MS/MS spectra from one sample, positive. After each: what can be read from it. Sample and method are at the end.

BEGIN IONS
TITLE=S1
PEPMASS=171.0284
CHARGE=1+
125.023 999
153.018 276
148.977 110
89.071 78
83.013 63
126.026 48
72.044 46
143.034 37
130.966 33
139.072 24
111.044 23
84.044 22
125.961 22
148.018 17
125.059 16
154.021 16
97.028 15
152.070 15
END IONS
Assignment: Precursor loses H2O to 153.018, CH2O2 to 125.023. Ion formula probably C7H7O5+. The call may need more than this one scan. RT = 29 s

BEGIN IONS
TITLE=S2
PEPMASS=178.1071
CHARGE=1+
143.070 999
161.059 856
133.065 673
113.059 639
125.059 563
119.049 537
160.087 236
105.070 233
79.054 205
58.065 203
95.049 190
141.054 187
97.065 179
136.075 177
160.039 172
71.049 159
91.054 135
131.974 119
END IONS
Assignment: Precursor loses H2O + NH3 to 143.070. The ion is C7H16NO4+. RT = 28 s

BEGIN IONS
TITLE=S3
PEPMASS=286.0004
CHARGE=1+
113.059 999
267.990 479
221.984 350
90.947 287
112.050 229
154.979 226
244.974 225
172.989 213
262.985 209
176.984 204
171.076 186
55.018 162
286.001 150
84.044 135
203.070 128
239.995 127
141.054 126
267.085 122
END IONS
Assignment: Precursor loses H2O to 267.990, CH2O2 to 239.995, CH2O2 + H2O to 221.984. Small ions: 84.044 C4H6NO+, 55.018 C3H3O+. Formula: undetermined. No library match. RT = 29 s

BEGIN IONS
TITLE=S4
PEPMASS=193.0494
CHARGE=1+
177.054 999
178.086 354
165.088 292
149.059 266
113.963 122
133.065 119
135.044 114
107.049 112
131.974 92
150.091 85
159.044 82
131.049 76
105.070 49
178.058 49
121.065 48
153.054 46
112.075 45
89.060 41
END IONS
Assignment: Precursor loses CO2 to 149.059, C3H2O3 to 107.049. Ion formula probably C10H9O4+. This scan alone may not settle the call. RT = 41 s

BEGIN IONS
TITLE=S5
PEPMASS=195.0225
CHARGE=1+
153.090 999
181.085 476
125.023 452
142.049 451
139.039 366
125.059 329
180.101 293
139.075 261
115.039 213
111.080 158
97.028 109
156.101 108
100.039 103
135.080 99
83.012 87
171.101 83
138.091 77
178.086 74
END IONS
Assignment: Small ions: 83.012 C4H3O2+. Formula: undetermined. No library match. RT = 24 s

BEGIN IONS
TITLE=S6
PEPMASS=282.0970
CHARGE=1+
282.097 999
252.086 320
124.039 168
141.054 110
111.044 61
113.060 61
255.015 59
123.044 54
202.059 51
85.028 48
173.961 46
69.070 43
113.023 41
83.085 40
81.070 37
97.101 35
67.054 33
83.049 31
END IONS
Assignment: Precursor loses CH2O to 252.086. Fragments: 252.086 C12H14NO5+, 141.054 C7H9O3+, 124.039 C6H6NO2+, 111.044 C6H7O2+. Ion formula probably C13H16NO6+. RT = 18 s

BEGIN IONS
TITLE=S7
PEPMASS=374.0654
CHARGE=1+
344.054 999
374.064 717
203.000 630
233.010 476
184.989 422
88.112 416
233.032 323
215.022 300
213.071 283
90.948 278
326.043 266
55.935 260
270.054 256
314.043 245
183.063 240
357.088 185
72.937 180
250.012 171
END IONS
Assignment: Precursor loses CH2O to 344.054. Small ions: 88.112 C5H14N+. Formula: undetermined. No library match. RT = 25 s

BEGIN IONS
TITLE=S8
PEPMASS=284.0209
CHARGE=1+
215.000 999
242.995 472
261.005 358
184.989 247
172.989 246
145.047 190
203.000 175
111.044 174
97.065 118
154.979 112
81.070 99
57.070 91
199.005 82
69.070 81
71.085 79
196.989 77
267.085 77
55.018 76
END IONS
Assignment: Likely iron adduct ion: FeC10H14NO5+. RT = 35 s

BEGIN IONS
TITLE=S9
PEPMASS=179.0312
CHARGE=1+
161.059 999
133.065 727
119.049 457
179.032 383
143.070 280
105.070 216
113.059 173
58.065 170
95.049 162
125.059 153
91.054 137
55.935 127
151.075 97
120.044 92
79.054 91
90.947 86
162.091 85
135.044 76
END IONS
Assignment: The ion is C7H8NaO4+. This ion alone may not settle the call. RT = 29 s

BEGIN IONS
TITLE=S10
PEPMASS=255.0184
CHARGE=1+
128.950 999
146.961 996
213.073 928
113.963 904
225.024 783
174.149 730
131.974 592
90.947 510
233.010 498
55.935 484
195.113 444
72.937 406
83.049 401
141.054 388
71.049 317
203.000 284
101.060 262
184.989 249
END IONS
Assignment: Small ions: 101.060 C5H9O2+, 83.049 C5H7O+, 71.049 C4H7O+. Formula: undetermined. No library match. RT = 24 s

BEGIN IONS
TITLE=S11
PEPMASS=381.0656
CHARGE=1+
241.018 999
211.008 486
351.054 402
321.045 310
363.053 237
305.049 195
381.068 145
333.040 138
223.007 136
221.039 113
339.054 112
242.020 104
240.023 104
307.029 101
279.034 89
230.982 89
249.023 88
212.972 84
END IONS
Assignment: Precursor loses CH2O to 351.054, C2H2O to 339.054, C2H4O2 to 321.045. Formula: undetermined. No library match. RT = 23 s

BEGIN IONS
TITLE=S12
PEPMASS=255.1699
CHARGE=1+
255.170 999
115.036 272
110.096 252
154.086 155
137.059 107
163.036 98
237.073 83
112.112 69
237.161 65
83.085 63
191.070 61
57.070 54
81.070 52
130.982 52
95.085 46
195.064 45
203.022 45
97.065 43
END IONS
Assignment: Small ions: 154.086 C8H12NO2+, 112.112 C7H14N+, 110.096 C7H12N+. Formula: undetermined. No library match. RT = 38 s

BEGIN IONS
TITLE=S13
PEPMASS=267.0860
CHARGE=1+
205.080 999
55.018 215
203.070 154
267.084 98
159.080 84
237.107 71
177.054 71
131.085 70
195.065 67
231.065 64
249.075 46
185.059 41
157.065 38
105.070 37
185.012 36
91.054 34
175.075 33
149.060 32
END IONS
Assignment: Precursor loses CH2O2 + H2O to 203.070. Fragments: 203.070 C12H11O3+, 159.080 C11H11O+, 55.018 C3H3O+. Ion formula probably C13H15O6+. Much of the strong signal is not assigned to this ion. RT = 34 s

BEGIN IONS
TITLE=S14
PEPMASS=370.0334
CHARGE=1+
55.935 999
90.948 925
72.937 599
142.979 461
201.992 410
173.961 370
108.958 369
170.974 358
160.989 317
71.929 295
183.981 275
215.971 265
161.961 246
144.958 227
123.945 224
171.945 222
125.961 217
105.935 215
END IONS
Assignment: Reads as inorganic or metal-containing ion. RT = 30 s

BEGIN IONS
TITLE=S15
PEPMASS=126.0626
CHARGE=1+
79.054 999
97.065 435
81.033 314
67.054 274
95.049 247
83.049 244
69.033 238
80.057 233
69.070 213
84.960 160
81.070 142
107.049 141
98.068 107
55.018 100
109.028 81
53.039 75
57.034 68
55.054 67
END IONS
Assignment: The ion is C7H9O2+. The selected precursor is its M+1 isotope peak. RT = 22 s

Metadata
Species named by the depositors: Alternaria
Mass spectrometer: Q Exactive
Study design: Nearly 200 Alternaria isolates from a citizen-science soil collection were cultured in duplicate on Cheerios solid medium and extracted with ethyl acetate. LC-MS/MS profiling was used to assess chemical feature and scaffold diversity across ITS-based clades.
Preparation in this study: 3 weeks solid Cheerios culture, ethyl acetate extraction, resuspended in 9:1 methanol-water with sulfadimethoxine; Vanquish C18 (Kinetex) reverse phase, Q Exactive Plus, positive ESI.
Time: 3 weeks
Material: fungal culture extract
Extract: ethyl acetate
Method: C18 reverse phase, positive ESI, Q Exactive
Dataset: Chemical and Genetic Fungal Diversity
